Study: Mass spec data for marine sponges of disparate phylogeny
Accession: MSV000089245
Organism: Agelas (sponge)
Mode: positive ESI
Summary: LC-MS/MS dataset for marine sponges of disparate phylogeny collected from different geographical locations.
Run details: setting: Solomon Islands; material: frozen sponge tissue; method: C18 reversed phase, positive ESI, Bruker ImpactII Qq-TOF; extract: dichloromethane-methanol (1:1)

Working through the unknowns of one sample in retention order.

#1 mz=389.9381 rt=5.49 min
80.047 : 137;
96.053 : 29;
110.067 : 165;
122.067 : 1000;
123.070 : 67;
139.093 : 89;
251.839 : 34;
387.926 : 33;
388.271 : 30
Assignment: Likely inorganic or metal-containing ion. This scan alone may not settle the call. Confidence 0.75.

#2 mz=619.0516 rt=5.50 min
96.052 : 82;
98.068 : 59;
110.067 : 107;
122.067 : 1000;
123.070 : 61;
139.093 : 99;
148.082 : 548;
160.081 : 117;
165.108 : 53;
177.107 : 109;
201.106 : 58;
231.127 : 161;
243.126 : 136;
248.153 : 184;
260.153 : 105 <C15H20N2O2+•>;
277.178 : 69;
310.019 : 48 <C12H13BrN3O2+>;
448.105 : 57
Assignment: C22H25Br2N10O2+; most likely C22H24Br2N10O2 as [M+H]+. No structure assigned. Confidence 0.79.
Chance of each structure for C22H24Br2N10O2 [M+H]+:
Sceptrin, N=c1[nH]cc(C2C(CNC(=O)c3cc(Br)c[nH]3)C(CNC(=O)c3cc(Br)c[nH]3)C2c2c[nH]c(=N)[nH]2)[nH]1 0.41
Ageliferin, Nc1nc(C2c3[nH]c(N)nc3CC(CNC(=O)c3cc(Br)c[nH]3)C2CNC(=O)c2cc(Br)c[nH]2)c[nH]1 0.14
Nc1ncc(C(CCNC(=O)c2cc(Br)c[nH]2)c2[nH]c(N)nc2C=CCNC(=O)c2cc(Br)c[nH]2)[nH]1 0.04
other 0.41

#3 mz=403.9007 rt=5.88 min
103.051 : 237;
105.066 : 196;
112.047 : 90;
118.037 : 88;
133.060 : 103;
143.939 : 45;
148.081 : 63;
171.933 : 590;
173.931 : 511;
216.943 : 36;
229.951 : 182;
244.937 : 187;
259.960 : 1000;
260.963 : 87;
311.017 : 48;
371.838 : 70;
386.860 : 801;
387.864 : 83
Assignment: Likely inorganic or metal-containing ion. This scan alone may not settle the call. Confidence 0.51.

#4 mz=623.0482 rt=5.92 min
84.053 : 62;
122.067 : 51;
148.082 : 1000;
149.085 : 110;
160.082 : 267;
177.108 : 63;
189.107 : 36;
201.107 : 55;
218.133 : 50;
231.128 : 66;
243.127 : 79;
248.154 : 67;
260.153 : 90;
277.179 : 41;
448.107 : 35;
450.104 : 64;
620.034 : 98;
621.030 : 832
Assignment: No confident formula. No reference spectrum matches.

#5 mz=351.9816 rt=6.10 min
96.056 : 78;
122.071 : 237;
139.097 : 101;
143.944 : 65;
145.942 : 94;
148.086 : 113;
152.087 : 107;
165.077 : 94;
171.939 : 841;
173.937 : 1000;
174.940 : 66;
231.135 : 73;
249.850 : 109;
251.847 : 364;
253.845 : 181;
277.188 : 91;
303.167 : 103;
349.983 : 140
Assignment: Low-mass fragments fit 148.086 C8H10N3+, 139.097 C6H11N4+, 122.071 C6H8N3+, 96.056 C4H6N3+. No confident formula. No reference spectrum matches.

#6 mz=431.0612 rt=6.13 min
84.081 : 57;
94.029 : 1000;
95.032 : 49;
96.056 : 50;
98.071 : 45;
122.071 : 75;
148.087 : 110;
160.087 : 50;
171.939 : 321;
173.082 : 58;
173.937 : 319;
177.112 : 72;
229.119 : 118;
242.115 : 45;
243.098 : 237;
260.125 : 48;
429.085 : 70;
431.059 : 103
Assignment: Low-mass fragments fit 173.082 C9H9N4+, 148.087 C8H10N3+, 122.071 C6H8N3+, 94.029 C5H4NO+, 84.081 C5H10N+. No confident formula. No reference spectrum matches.

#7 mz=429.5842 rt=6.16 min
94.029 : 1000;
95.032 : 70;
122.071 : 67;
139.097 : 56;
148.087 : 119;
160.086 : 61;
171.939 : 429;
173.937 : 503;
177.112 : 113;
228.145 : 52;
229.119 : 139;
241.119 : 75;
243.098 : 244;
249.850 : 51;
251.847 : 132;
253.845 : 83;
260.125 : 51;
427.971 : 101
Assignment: Low-mass fragments fit 148.087 C8H10N3+, 139.097 C6H11N4+, 122.071 C6H8N3+, 94.029 C5H4NO+. No confident formula. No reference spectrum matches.

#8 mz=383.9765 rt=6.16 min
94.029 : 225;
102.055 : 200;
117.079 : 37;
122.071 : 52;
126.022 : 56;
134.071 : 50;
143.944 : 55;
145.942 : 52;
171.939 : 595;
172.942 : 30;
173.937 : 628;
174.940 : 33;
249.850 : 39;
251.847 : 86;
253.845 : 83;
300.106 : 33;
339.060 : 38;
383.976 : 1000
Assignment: Likely inorganic or metal-containing ion. Confidence 0.80.
